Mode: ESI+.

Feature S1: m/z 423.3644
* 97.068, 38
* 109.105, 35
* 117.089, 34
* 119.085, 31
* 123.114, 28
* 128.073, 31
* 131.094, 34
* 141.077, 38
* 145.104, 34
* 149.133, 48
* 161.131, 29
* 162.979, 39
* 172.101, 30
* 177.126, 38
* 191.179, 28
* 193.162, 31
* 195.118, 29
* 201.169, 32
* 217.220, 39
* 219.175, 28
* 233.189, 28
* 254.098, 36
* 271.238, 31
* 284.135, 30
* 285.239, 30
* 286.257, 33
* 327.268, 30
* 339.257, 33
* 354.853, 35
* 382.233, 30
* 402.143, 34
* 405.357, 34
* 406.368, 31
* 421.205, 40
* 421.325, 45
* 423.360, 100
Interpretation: Ion formula probably C30H47O+. This scan alone may not settle the call. Some main peaks are unassigned, so the spectrum may be mixed. tR 8.6 min.

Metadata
Organism: Homo sapiens
MS platform: maXis (Bruker Daltonics maXis series)
Study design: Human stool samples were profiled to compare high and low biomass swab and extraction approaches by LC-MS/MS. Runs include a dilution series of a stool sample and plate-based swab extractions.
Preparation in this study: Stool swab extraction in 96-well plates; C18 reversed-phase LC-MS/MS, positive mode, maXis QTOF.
Material: human stool
Dataset: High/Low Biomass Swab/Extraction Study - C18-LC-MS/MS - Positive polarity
Keywords: HighBiomass, LowBiomass
MassIVE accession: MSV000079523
